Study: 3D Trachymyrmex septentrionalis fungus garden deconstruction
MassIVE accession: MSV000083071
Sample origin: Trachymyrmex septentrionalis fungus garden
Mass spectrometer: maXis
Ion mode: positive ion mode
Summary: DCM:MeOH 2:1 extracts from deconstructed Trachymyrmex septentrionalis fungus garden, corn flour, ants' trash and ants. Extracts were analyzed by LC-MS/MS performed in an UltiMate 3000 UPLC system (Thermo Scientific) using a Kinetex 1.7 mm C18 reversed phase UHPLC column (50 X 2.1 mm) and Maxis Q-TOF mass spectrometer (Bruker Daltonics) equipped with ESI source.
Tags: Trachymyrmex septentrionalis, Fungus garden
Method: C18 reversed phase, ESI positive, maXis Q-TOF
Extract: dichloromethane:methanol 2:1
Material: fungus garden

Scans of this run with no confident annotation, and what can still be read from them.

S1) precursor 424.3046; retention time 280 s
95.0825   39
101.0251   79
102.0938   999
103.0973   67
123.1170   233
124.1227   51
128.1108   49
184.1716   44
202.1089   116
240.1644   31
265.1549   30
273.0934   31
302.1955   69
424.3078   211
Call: Best ion formula, uncertain: C24H42NO5+. Much of the strong signal is not assigned to this ion.

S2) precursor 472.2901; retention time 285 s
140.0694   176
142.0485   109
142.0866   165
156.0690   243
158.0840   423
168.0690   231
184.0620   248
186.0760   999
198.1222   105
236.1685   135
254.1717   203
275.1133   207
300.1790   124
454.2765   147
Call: Best ion formula, uncertain: C24H42NO8+. A better scan would help confirm this.

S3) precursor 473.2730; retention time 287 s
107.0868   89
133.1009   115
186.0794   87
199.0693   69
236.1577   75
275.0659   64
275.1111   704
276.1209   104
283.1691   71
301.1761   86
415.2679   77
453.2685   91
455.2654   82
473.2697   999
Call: Precursor loses H2O to 455.2654, HF to 453.2685. Small ions: 107.0868 C8H11+. No formula scored well. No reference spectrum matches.

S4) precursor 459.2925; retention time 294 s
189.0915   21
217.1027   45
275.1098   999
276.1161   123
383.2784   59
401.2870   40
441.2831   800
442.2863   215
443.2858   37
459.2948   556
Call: C22H44NaO8+; most likely C22H44O8 as [M+Na]+. No structure assigned.
Annotated peaks: m/z 459.2948 precursor; m/z 441.2831 C22H42NaO7+; m/z 401.2870 C20H42NaO6+; m/z 275.1098 C10H20NaO7+

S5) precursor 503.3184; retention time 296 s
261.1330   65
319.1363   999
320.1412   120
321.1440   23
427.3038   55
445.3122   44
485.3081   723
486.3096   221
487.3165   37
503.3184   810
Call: C24H48NaO9+; most likely C24H48O9 as [M+Na]+. No structure assigned.
Annotated peaks: m/z 503.3184 precursor; m/z 485.3081 C24H46NaO8+; m/z 445.3122 C22H46NaO7+; m/z 427.3038 C22H44NaO6+; m/z 319.1363 C12H24NaO8+

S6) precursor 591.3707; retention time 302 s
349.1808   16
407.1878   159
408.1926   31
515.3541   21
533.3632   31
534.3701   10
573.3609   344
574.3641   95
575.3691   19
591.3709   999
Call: Precursor loses H2O to 573.3609. Formula candidates: C37H51O6+ (score 0.57, explains 91%). Under C37H51O6+: main product ions: 573.3609 C37H49O5+, 533.3632 C35H49O4+, 515.3541 C35H47O3+, 407.1878 C25H27O5+, 349.1808 C23H25O3+. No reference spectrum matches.

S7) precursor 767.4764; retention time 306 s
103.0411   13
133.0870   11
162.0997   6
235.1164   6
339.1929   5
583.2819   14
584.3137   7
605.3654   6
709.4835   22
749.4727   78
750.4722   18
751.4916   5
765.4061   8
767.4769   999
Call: Precursor loses H2O to 749.4727. Small ions: 133.0870 C6H13O3+. No formula scored well. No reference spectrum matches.

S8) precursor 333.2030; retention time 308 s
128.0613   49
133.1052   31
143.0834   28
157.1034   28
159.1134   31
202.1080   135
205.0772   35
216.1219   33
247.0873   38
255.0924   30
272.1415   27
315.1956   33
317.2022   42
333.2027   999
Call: Composition C18H30NaO4+; not identified further. Another ion of the same compound would help confirm this.

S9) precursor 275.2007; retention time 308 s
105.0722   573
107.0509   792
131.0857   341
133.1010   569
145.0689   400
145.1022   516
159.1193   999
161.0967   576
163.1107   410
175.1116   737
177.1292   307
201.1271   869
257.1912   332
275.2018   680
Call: Composition C18H27O2+; not identified further.

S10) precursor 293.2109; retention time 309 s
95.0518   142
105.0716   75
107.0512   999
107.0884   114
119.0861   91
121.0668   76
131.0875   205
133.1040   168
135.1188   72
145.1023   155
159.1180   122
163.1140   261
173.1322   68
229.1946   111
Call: Composition C18H29O3+; not identified further. A better scan would help confirm this. Much of the strong signal is not assigned to this ion.

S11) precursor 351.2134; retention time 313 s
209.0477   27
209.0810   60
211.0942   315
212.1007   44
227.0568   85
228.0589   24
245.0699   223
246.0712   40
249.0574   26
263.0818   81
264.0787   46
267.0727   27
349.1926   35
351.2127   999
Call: A weak lead: FA 18:2;O3, C18H32O5, [M+Na]+.

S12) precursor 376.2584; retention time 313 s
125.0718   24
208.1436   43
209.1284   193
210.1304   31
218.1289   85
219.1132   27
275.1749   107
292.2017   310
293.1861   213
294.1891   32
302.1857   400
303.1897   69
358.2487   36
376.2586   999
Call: Likely CC(C)(C)C(=O)Nc1cc(NC(=O)C(C)(C)C)cc(NC(=O)C(C)(C)C)c1 (C21H33N3O3, [M+H]+). Class: Benzene and substituted derivatives.
Annotated peaks: m/z 376.2586 precursor; m/z 358.2487 C21H32N3O2+; m/z 302.1857 C17H24N3O2+; m/z 293.1861 C16H25N2O3+; m/z 292.2017 C16H26N3O2+; m/z 275.1749 C16H23N2O2+; m/z 219.1132 C12H15N2O2+; m/z 218.1289 C12H16N3O+; m/z 209.1284 C11H17N2O2+; m/z 125.0718 C6H9N2O+
Chance of each structure for C21H33N3O3 [M+H]+: CC(C)(C)C(=O)Nc1cc(NC(=O)C(C)(C)C)cc(NC(=O)C(C)(C)C)c1, p=0.71; something else, p=0.29

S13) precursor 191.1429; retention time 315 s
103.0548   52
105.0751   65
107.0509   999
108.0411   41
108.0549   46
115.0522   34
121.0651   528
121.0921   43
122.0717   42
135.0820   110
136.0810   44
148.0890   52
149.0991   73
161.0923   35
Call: Best ion formula, uncertain: C13H19O+. Another ion of the same compound would help confirm this. Much of the strong signal is not assigned to this ion.

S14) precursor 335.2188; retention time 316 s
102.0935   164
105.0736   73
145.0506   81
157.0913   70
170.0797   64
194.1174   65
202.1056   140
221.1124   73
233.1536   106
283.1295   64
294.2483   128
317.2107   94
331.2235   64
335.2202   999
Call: Best ion formula, uncertain: C18H32NaO4+. A better scan would help confirm this.

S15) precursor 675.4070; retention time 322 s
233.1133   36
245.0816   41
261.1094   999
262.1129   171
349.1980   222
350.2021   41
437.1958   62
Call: Best ion formula, uncertain: C36H60NaO10+.
Annotated peaks: m/z 261.1094 C13H18NaO4+; m/z 245.0816 C14H13O4+

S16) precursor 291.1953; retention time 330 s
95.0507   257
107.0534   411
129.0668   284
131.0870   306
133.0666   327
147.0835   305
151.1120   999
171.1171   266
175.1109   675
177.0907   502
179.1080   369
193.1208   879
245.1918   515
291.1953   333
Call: Composition C18H27O3+; not identified further. A better scan would help confirm this.

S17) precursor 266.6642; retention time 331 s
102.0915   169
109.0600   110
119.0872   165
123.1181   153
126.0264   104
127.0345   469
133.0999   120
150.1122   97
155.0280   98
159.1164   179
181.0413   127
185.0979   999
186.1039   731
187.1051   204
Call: No formula scored well. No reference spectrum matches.

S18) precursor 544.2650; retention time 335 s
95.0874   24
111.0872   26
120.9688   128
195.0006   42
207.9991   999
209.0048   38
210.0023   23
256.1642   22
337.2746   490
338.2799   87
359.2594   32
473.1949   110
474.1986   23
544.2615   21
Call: A weak lead: LPS 18:2, C24H44NO9P, [M+Na]+.
Annotated peaks: m/z 544.2615 precursor; m/z 473.1949 C20H35NaO9P+; m/z 207.9991 C3H8NNaO6P+; m/z 120.9688 C2H2O4P+

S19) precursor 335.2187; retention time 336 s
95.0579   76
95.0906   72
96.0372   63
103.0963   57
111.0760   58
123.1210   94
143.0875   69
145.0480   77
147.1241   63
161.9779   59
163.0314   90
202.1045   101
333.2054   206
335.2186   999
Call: Best ion formula, uncertain: C18H32NaO4+.

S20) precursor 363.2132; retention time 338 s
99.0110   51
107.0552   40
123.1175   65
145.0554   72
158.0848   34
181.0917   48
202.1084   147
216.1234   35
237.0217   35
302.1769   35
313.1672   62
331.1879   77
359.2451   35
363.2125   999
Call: Precursor loses CH4O to 331.1879. Small ions: 123.1175 C9H15+. No formula scored well. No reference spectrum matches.

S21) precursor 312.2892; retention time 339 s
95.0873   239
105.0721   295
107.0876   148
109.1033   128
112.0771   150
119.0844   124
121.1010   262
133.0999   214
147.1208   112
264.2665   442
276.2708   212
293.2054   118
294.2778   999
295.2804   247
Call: Best ion formula, uncertain: C19H38NO2+. A better scan would help confirm this.

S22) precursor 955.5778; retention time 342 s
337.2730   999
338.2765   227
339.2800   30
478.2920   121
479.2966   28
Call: Best ion formula, uncertain: C46H89N2O14P2+. Class: Glycerophospholipids.
Annotated peaks: m/z 478.2920 C23H45NO7P+

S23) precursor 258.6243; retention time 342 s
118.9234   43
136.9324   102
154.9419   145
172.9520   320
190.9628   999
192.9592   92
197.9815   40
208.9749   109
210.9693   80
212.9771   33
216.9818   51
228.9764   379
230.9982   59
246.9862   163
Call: Likely inorganic or metal-containing ion.

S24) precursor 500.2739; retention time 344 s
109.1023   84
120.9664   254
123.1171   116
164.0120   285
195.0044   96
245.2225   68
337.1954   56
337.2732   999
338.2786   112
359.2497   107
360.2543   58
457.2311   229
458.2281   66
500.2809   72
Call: A weak lead: LPE 18:2, C23H44NO7P, [M+Na]+.
Annotated peaks: m/z 500.2809 precursor; m/z 458.2281 C20H38NNaO7P+; m/z 457.2311 C21H39NaO7P+; m/z 195.0044 C3H9NaO6P+; m/z 123.1171 C9H15+; m/z 109.1023 C8H13+

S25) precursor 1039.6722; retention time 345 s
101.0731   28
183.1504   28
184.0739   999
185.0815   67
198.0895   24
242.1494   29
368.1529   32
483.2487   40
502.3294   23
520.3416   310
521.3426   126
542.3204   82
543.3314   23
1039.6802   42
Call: Best ion formula, uncertain: C52H101N2O14P2+.
Annotated peaks: m/z 1039.6802 precursor; m/z 185.0815 C9H13O4+; m/z 184.0739 C5H15NO4P+

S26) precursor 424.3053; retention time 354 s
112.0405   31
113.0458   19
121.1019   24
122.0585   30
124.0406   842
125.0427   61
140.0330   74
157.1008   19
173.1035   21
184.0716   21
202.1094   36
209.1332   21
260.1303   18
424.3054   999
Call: Best ion formula, uncertain: C24H42NO5+. A better scan would help confirm this.
Annotated peaks: m/z 424.3054 precursor; m/z 202.1094 C9H16NO4+; m/z 124.0406 C6H6NO2+

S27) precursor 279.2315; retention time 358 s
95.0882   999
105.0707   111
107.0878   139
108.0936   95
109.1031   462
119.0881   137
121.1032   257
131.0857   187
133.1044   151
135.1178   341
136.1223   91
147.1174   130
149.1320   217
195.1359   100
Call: Composition C18H31O2+; not identified further. A better scan would help confirm this. Much of the strong signal is not assigned to this ion.

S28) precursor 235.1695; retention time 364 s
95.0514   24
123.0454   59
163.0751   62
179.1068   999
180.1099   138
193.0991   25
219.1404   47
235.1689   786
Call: Tentatively 3,5-Ditert-butyl-4-hydroxybenzaldehyde, CC(C)(C)c1cc(C=O)cc(C(C)(C)C)c1O (C15H22O2, [M+H]+). A better scan would help confirm this.
Annotated peaks: m/z 235.1689 precursor; m/z 179.1068 C11H15O2+; m/z 163.0751 C10H11O2+; m/z 123.0454 C7H7O2+
Chance of each structure for C15H22O2 [M+H]+: 3,5-Ditert-butyl-4-hydroxybenzaldehyde, CC(C)(C)c1cc(C=O)cc(C(C)(C)C)c1O, p=0.68; 3,5-Di-tert-butylsalicylaldehyde, CC(C)(C)c1cc(C=O)c(O)c(C(C)(C)C)c1, p=0.14; 3,5-Di-tert-butylbenzoic acid, CC(C)(C)c1cc(C(=O)O)cc(C(C)(C)C)c1, p=0.04; something else, p=0.14

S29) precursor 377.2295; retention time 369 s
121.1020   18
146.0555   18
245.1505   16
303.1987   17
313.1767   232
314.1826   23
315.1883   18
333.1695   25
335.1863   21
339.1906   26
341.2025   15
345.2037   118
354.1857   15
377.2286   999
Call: Best ion formula, uncertain: C20H34NaO5+. A better scan would help confirm this.
Annotated peaks: m/z 377.2286 precursor; m/z 345.2037 C19H30NaO4+; m/z 335.1863 C17H28NaO5+; m/z 333.1695 C17H26NaO5+; m/z 245.1505 C14H22NaO2+; m/z 121.1020 C9H13+
